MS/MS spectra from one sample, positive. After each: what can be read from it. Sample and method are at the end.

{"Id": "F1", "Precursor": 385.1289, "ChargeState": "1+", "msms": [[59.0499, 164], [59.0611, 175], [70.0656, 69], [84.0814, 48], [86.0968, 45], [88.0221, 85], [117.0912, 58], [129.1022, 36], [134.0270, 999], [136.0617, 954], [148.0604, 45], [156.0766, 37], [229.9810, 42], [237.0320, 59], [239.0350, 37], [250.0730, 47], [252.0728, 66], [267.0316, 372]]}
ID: Peaks explained: 134.0270 C4H8NO2S+, 88.0221 C3H6NS+, 59.0611 C2H7N2+, 59.0499 C3H7O+. [M+H]+ of C14H20N6O5S; best candidate, uncertain: S-adenosylhomocysteine, Nc1ncnc2c1ncn2C1OC(CSCCC(N)C(=O)O)C(O)C1O. Likely class: 5'-deoxyribonucleosides. Retention time: 1.2 min.
Candidates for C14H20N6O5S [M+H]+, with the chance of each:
  S-adenosylhomocysteine, Nc1ncnc2c1ncn2C1OC(CSCCC(N)C(=O)O)C(O)C1O: 62%
  not listed: 38%

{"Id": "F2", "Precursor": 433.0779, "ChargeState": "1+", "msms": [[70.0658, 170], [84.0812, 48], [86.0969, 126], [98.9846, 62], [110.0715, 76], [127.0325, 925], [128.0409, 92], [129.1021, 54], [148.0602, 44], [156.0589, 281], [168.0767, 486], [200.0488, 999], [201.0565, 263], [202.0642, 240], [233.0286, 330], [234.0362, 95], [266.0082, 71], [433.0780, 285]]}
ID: Fragments: 200.0488 C7H10N3O2S+, 168.0767 C7H10N3O2+, 156.0589 C6H10N3S+, 127.0325 C5H7N2S+. Likely formula C14H20N6O4S3 ([M+H]+, ion C14H21N6O4S3+). Retention time: 1.2 min.
Candidates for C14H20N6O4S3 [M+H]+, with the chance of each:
  Cn1cnc(SSSc2ncn(C)c2CC(N)C(=O)O)c1CC(N)C(=O)O (in silico): 19%
  not listed: 81%

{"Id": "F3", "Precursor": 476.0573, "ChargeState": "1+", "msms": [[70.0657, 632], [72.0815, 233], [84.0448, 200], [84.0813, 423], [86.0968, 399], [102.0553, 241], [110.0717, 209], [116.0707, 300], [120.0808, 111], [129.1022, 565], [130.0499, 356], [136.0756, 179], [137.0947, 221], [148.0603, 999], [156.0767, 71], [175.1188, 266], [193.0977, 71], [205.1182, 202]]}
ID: Fragments with one fitting formula: 130.0499 C5H8NO3+, 129.1022 C6H13N2O+, 116.0707 C5H10NO2+, 102.0553 C4H8NO2+, 86.0968 C5H12N+, 84.0813 C5H10N+, 72.0815 C4H10N+, 70.0657 C4H8N+. Possible markers: 86.0968 (leucine or isoleucine immonium), 84.0813 (lysine or pipecolate immonium), 70.0657 (proline immonium). No formula scored well. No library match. Retention time: 1.2 min.

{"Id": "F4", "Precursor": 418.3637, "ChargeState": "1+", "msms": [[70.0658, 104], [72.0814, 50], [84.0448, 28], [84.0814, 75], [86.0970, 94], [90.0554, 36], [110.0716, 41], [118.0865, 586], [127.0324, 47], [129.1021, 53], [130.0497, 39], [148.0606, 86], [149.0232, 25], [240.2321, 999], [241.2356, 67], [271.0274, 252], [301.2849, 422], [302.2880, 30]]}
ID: Candidate ion formulas, none certain: C22H48N3O4+ (72% of fragment height). Under C22H48N3O4+: fragment formulas: 301.2849 C17H37N2O2+, 240.2321 C15H30NO+, 118.0865 C5H12NO2+. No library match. Retention time: 1.2 min.

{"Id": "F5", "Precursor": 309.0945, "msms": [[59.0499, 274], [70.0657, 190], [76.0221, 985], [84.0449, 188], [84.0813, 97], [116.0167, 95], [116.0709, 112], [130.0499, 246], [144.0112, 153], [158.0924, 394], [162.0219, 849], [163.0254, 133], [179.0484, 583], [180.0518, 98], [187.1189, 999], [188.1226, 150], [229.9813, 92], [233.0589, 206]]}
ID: Fragments with one fitting formula: 158.0924 C6H12N3O2+, 130.0499 C5H8NO3+, 116.0709 C5H10NO2+, 84.0813 C5H10N+, 84.0449 C4H6NO+, 70.0657 C4H8N+, 59.0499 C3H7O+. Possible markers: 84.0449 (glutamate or glutamine fragment), 70.0657 (proline immonium). No formula scored well. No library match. Retention time: 1.3 min.

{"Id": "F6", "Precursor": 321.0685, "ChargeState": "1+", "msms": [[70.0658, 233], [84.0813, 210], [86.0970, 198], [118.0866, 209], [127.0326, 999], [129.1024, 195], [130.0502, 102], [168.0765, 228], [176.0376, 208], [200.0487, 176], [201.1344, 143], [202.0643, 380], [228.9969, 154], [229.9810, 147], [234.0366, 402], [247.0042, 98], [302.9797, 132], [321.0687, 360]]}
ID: Likely formula C10H16N4O4S2 ([M+H]+, ion C10H17N4O4S2+). A better scan would help confirm this. Retention time: 1.3 min.
Candidates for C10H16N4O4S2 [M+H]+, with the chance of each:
  Cn1cnc(SSCC(N)C(=O)O)c1CC(N)C(=O)O (in silico): 17%
  not listed: 83%

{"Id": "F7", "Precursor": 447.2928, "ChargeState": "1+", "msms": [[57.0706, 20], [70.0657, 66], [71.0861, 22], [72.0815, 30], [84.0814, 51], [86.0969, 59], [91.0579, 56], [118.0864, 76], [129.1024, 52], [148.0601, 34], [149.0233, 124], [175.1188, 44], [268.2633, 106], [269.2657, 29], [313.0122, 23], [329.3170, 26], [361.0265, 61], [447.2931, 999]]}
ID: Fragments with one fitting formula: 149.0233 C8H5O3+, 129.1024 C6H13N2O+, 118.0864 C5H12NO2+, 86.0969 C5H12N+, 84.0814 C5H10N+, 72.0815 C4H10N+, 71.0861 C5H11+, 70.0657 C4H8N+. Possible markers: 149.0233 (phthalate), 86.0969 (leucine or isoleucine immonium), 84.0814 (lysine or pipecolate immonium). No formula scored well. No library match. Retention time: 1.3 min.

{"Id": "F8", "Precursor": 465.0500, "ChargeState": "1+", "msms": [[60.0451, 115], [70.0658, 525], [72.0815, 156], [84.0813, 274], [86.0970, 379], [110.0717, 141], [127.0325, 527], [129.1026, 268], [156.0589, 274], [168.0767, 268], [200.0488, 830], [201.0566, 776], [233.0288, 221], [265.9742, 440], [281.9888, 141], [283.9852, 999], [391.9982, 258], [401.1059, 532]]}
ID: Fragments with one fitting formula: 168.0767 C7H10N3O2+, 129.1026 C6H13N2O+, 110.0717 C5H8N3+, 86.0970 C5H12N+, 84.0813 C5H10N+, 72.0815 C4H10N+, 70.0658 C4H8N+, 60.0451 C2H6NO+. Possible markers: 86.0970 (leucine or isoleucine immonium), 84.0813 (lysine or pipecolate immonium), 70.0658 (proline immonium). No formula scored well. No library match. Retention time: 1.3 min.

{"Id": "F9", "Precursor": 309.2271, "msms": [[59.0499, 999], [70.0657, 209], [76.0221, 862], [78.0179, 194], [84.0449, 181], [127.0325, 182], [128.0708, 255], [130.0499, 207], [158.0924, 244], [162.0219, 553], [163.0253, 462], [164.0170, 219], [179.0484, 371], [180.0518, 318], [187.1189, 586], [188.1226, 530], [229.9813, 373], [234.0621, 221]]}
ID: Fragments with one fitting formula: 158.0924 C6H12N3O2+, 128.0708 C6H10NO2+, 84.0449 C4H6NO+, 70.0657 C4H8N+, 59.0499 C3H7O+. Possible markers: 84.0449 (glutamate or glutamine fragment), 70.0657 (proline immonium). No formula scored well. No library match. Retention time: 1.3 min.

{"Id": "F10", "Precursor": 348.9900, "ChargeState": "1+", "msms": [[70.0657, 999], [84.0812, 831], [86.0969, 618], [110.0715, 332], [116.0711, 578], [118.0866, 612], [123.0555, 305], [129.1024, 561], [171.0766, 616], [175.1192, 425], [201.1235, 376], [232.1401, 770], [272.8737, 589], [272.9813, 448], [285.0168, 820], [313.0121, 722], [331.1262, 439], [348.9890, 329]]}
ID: Fragments with one fitting formula: 129.1024 C6H13N2O+, 123.0555 C6H7N2O+, 118.0866 C5H12NO2+, 116.0711 C5H10NO2+, 110.0715 C5H8N3+, 86.0969 C5H12N+, 84.0812 C5H10N+, 70.0657 C4H8N+. Possible markers: 110.0715 (histidine immonium), 86.0969 (leucine or isoleucine immonium), 84.0812 (lysine or pipecolate immonium). No formula scored well. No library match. Retention time: 1.3 min.

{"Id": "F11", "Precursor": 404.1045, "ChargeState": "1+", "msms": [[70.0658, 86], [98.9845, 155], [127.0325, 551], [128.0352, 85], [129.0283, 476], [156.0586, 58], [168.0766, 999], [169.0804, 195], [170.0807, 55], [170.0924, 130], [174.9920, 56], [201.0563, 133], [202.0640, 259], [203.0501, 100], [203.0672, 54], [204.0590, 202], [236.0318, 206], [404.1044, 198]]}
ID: Fragments with one fitting formula: 170.0924 C7H12N3O2+, 70.0658 C4H8N+. No formula scored well. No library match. Retention time: 1.3 min.

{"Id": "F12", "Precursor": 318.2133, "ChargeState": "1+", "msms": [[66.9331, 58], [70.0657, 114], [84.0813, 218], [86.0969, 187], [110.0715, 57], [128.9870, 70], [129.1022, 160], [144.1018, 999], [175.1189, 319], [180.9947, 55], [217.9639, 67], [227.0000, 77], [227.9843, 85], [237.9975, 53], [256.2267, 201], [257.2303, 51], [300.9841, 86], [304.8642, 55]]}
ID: Fragments with one fitting formula: 129.1022 C6H13N2O+, 110.0715 C5H8N3+, 86.0969 C5H12N+, 84.0813 C5H10N+, 70.0657 C4H8N+. Possible markers: 86.0969 (leucine or isoleucine immonium), 84.0813 (lysine or pipecolate immonium). No formula scored well. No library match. Retention time: 1.3 min.

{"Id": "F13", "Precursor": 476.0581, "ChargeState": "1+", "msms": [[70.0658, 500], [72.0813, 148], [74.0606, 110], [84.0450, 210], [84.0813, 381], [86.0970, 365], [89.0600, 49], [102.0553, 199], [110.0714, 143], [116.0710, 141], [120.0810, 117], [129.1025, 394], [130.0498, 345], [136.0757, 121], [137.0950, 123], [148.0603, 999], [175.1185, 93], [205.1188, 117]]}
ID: Fragments with one fitting formula: 130.0498 C5H8NO3+, 129.1025 C6H13N2O+, 102.0553 C4H8NO2+, 86.0970 C5H12N+, 84.0813 C5H10N+, 84.0450 C4H6NO+, 72.0813 C4H10N+, 70.0658 C4H8N+. Possible markers: 86.0970 (leucine or isoleucine immonium), 84.0813 (lysine or pipecolate immonium), 84.0450 (glutamate or glutamine fragment). No formula scored well. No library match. Retention time: 1.3 min.

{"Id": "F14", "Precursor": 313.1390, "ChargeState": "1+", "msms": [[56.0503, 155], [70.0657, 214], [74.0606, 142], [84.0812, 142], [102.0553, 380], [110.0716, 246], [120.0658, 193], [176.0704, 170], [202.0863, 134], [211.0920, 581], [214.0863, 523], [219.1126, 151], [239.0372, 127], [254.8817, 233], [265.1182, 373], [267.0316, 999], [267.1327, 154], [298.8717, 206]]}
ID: Fragments with one fitting formula: 120.0658 C4H10NO3+, 110.0716 C5H8N3+, 102.0553 C4H8NO2+, 84.0812 C5H10N+, 74.0606 C3H8NO+, 70.0657 C4H8N+. Possible markers: 110.0716 (histidine immonium), 70.0657 (proline immonium). No formula scored well. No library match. Retention time: 1.3 min.

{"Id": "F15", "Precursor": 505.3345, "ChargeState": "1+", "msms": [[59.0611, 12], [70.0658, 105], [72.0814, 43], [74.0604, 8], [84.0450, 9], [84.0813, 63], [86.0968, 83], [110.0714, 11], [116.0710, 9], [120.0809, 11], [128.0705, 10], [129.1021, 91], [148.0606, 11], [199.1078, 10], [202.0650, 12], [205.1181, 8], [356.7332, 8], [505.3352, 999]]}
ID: Fragments with one fitting formula: 128.0705 C6H10NO2+, 120.0809 C8H10N+, 110.0714 C5H8N3+, 86.0968 C5H12N+, 84.0813 C5H10N+, 72.0814 C4H10N+, 70.0658 C4H8N+, 59.0611 C2H7N2+. Possible markers: 86.0968 (leucine or isoleucine immonium), 84.0813 (lysine or pipecolate immonium), 70.0658 (proline immonium). No formula scored well. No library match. Retention time: 1.3 min.

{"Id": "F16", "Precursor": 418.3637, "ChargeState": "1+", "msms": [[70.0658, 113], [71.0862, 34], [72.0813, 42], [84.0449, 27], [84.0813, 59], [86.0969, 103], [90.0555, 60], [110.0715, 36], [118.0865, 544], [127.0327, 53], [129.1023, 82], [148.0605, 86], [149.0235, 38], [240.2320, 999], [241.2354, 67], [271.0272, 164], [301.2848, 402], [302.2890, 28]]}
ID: Fragments with one fitting formula: 129.1023 C6H13N2O+, 118.0865 C5H12NO2+, 90.0555 C3H8NO2+, 86.0969 C5H12N+, 84.0813 C5H10N+, 70.0658 C4H8N+. No formula scored well. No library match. Retention time: 1.3 min.

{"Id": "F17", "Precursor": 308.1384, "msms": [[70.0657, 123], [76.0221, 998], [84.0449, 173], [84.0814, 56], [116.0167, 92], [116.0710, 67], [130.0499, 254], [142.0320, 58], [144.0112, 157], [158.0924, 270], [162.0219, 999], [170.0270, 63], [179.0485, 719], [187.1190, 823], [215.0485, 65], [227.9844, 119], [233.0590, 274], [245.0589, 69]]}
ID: Fragments with one fitting formula: 158.0924 C6H12N3O2+, 130.0499 C5H8NO3+, 116.0710 C5H10NO2+, 84.0814 C5H10N+, 84.0449 C4H6NO+, 70.0657 C4H8N+. Possible markers: 84.0449 (glutamate or glutamine fragment). Candidate ion formulas, none certain: C10H22N5O4S+ (89% of fragment height). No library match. Retention time: 1.4 min.

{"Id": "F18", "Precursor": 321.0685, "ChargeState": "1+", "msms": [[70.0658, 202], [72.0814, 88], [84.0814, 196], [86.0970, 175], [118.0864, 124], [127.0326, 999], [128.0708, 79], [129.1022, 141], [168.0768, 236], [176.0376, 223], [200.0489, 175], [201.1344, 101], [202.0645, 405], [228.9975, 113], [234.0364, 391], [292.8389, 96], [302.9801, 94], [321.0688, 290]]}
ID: Likely formula C10H16N4O4S2 ([M+H]+, ion C10H17N4O4S2+). A better scan would help confirm this. Retention time: 1.4 min.
Candidates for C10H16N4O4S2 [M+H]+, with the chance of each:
  Cn1cnc(SSCC(N)C(=O)O)c1CC(N)C(=O)O (in silico): 17%
  not listed: 83%

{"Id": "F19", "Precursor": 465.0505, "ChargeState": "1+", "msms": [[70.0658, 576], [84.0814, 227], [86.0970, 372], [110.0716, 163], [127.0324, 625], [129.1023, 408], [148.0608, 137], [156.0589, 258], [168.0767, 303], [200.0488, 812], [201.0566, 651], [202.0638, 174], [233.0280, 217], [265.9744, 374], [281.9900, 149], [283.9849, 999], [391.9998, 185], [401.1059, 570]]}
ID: Fragments with one fitting formula: 168.0767 C7H10N3O2+, 148.0608 C5H10NO4+, 129.1023 C6H13N2O+, 110.0716 C5H8N3+, 86.0970 C5H12N+, 84.0814 C5H10N+, 70.0658 C4H8N+. Possible markers: 110.0716 (histidine immonium), 86.0970 (leucine or isoleucine immonium), 84.0814 (lysine or pipecolate immonium). No formula scored well. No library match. Retention time: 1.4 min.

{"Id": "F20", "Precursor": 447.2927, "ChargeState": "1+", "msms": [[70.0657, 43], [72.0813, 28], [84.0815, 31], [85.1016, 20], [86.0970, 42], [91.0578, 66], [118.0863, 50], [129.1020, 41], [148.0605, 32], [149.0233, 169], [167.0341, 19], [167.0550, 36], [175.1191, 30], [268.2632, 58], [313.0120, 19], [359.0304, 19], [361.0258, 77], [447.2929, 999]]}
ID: Fragments with one fitting formula: 118.0863 C5H12NO2+, 86.0970 C5H12N+, 85.1016 C6H13+, 84.0815 C5H10N+, 72.0813 C4H10N+, 70.0657 C4H8N+. Possible markers: 86.0970 (leucine or isoleucine immonium), 84.0815 (lysine or pipecolate immonium), 70.0657 (proline immonium). No formula scored well. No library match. Retention time: 1.4 min.

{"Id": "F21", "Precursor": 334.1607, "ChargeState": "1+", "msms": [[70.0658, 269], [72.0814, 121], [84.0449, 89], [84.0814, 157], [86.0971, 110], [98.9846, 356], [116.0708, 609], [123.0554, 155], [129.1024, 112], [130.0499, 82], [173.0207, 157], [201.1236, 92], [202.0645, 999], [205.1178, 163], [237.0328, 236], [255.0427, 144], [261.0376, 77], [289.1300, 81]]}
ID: Losses from the precursor: C5H7NO3 to 205.1178. The ion is C13H24N3O7+. A better scan would help confirm this. Retention time: 1.4 min.

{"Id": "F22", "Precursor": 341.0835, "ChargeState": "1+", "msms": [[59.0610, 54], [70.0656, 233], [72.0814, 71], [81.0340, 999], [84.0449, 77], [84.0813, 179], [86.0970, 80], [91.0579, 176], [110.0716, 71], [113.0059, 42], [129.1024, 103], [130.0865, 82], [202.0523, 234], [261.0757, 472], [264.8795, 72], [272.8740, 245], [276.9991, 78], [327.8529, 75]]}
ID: Fragments with one fitting formula: 130.0865 C6H12NO2+, 129.1024 C6H13N2O+, 110.0716 C5H8N3+, 86.0970 C5H12N+, 84.0813 C5H10N+, 84.0449 C4H6NO+, 81.0340 C5H5O+, 70.0656 C4H8N+. Possible markers: 84.0813 (lysine or pipecolate immonium), 70.0656 (proline immonium). No formula scored well. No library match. Retention time: 1.4 min.

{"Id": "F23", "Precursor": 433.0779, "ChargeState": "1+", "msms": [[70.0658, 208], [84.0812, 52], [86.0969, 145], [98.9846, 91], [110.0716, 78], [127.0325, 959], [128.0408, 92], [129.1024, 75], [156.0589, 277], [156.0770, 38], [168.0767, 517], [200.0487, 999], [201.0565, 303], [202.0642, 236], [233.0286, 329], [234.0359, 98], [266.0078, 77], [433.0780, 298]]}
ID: Fragment formulas: 200.0487 C7H10N3O2S+, 127.0325 C5H7N2S+. Likely formula C14H20N6O4S3 ([M+H]+, ion C14H21N6O4S3+). Retention time: 1.4 min.
Candidates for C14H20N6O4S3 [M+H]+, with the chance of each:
  Cn1cnc(SSSc2ncn(C)c2CC(N)C(=O)O)c1CC(N)C(=O)O (in silico): 19%
  not listed: 81%

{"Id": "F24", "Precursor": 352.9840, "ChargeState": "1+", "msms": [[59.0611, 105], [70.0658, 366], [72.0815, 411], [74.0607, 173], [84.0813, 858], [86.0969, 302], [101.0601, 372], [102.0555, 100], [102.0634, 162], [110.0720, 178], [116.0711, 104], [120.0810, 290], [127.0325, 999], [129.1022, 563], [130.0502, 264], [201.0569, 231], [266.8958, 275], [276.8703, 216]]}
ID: Fragments with one fitting formula: 130.0502 C5H8NO3+, 129.1022 C6H13N2O+, 120.0810 C8H10N+, 101.0601 C5H9O2+, 86.0969 C5H12N+, 84.0813 C5H10N+, 72.0815 C4H10N+, 70.0658 C4H8N+. Possible markers: 120.0810 (phenylalanine immonium), 86.0969 (leucine or isoleucine immonium), 84.0813 (lysine or pipecolate immonium). No formula scored well. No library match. Retention time: 1.4 min.

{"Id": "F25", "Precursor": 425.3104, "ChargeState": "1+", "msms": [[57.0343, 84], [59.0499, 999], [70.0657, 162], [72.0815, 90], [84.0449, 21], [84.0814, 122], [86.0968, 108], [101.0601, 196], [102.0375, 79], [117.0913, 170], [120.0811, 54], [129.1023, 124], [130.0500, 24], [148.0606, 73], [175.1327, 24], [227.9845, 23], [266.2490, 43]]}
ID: Fragments with one fitting formula: 129.1023 C6H13N2O+, 120.0811 C8H10N+, 117.0913 C6H13O2+, 101.0601 C5H9O2+, 86.0968 C5H12N+, 84.0814 C5H10N+, 72.0815 C4H10N+, 70.0657 C4H8N+. Possible markers: 70.0657 (proline immonium). No formula scored well. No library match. Retention time: 1.4 min.

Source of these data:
Source: Vulcanidas insolatus
Instrument: Q Exactive
Preparation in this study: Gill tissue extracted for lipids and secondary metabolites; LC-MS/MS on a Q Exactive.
Sample: material: gill tissue
Project: Bathymodiolus comp
